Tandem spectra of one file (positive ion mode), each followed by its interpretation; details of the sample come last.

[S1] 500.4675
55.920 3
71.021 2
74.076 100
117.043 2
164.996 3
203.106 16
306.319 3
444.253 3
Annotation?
Best ion formula, uncertain: C30H62NO4+. Some main peaks are unassigned, so the spectrum may be mixed. It comes off at 37.2 min.

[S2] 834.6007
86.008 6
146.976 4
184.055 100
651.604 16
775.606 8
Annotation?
Best ion formula, uncertain: C48H85NO8P+. A better scan would help confirm this. Some main peaks are unassigned, so the spectrum may be mixed. It comes off at 37.2 min.

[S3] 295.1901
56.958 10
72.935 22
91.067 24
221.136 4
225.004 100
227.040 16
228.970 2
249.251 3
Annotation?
Reads as siloxane background ion. A better scan would help confirm this. It comes off at 37.2 min.

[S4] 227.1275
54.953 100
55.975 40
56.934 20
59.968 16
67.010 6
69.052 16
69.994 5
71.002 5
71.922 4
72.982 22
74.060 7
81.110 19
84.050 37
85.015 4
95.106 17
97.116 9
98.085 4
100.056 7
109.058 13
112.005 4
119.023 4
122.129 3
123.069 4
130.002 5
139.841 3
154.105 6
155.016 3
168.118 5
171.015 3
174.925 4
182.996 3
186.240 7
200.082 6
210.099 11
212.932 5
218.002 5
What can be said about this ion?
Composition C12H19O4+; not identified further. A better scan would help confirm this. Some main peaks are unassigned, so the spectrum may be mixed. It comes off at 37.2 min.

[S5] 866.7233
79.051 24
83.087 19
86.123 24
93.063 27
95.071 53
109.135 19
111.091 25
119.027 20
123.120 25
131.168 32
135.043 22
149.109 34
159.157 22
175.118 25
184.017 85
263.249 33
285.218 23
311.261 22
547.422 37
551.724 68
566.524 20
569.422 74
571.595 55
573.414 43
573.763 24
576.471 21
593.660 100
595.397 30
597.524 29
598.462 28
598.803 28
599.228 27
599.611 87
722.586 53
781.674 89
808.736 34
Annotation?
Composition C55H96NO6+; not identified further. It comes off at 37.2 min.

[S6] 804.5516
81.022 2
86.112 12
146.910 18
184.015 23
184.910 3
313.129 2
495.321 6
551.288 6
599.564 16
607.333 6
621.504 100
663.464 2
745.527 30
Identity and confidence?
Best ion formula, uncertain: C44H80NNaO8P+. It comes off at 37.2 min.

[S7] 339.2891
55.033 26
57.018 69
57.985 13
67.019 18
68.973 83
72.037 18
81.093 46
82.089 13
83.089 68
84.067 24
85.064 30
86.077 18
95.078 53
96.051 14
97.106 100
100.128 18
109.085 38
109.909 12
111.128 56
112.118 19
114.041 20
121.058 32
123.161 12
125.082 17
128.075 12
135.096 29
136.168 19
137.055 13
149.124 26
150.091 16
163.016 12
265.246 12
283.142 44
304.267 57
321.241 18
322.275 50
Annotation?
Best ion formula, uncertain: C21H39O3+. A better scan would help confirm this. Some main peaks are unassigned, so the spectrum may be mixed. It comes off at 37.2 min.

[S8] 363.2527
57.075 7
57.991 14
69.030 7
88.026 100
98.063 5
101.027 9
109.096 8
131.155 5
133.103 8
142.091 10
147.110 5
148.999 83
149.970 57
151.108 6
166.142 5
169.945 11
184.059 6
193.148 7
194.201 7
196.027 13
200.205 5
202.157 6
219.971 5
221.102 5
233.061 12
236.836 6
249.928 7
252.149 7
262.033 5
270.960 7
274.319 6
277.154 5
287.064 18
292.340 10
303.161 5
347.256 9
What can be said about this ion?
Composition C22H35O4+; not identified further. A better scan would help confirm this. Some main peaks are unassigned, so the spectrum may be mixed. It comes off at 37.2 min.

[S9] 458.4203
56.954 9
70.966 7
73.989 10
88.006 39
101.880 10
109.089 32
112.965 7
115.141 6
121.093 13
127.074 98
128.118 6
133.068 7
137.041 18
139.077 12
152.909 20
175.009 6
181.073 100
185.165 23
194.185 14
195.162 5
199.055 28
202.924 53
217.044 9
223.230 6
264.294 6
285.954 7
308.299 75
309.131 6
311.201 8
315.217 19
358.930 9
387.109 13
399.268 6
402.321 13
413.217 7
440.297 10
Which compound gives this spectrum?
Best ion formula, uncertain: C27H56NO4+. It comes off at 37.2 min.

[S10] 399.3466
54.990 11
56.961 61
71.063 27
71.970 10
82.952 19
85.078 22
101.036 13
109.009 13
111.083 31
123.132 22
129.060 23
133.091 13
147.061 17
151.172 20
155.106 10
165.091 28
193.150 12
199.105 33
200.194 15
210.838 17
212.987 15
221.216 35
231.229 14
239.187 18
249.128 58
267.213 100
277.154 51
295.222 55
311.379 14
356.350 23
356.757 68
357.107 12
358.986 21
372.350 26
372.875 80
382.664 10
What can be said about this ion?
Best ion formula, uncertain: C24H47O4+. Some main peaks are unassigned, so the spectrum may be mixed. It comes off at 37.2 min.

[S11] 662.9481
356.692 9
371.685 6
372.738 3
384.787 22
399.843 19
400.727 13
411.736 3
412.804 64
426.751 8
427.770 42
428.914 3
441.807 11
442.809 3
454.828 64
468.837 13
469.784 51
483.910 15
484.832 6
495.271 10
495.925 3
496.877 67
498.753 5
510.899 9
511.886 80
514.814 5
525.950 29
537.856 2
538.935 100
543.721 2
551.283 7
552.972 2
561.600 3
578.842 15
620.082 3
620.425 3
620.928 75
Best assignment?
Reads as inorganic or metal-containing ion. It comes off at 37.2 min.

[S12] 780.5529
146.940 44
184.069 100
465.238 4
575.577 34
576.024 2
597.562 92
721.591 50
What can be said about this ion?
Best ion formula, uncertain: C42H80NNaO8P+. Another ion of the same compound would help confirm this. It comes off at 37.2 min.

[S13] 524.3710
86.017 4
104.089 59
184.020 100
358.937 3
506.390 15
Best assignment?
Composition C26H55NO7P+; not identified further. A better scan would help confirm this. Some main peaks are unassigned, so the spectrum may be mixed. It comes off at 37.2 min.

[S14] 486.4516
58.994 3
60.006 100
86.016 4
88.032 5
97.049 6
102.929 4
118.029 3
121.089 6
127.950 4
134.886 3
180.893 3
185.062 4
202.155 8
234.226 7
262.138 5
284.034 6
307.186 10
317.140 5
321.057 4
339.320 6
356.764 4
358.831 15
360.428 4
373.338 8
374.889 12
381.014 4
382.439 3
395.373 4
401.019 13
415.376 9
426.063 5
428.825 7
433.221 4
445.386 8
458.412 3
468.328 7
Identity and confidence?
Best ion formula, uncertain: C29H60NO4+. Some main peaks are unassigned, so the spectrum may be mixed. It comes off at 37.3 min.

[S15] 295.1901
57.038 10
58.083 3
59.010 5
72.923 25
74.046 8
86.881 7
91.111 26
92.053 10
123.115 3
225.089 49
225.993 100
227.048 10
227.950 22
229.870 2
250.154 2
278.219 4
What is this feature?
Reads as siloxane background ion. A better scan would help confirm this. It comes off at 37.3 min.

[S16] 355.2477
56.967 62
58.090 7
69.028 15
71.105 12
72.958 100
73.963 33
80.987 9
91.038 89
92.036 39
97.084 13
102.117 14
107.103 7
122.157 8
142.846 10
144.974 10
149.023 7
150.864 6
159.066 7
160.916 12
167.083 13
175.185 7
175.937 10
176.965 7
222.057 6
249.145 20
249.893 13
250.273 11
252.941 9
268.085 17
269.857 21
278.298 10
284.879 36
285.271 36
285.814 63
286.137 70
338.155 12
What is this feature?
Best ion formula, uncertain: C20H35O5+. Some main peaks are unassigned, so the spectrum may be mixed. It comes off at 37.3 min.

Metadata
Sample origin: Homo sapiens
Mass spectrometer: Orbitrap Eclipse
Preparation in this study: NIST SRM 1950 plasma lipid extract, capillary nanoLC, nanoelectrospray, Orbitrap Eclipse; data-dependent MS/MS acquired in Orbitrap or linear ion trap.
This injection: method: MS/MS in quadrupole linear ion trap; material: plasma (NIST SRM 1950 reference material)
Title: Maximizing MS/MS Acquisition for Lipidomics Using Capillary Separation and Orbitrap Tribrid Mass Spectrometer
Tags: lipidomics, nanoLC, tribrid instrument
MassIVE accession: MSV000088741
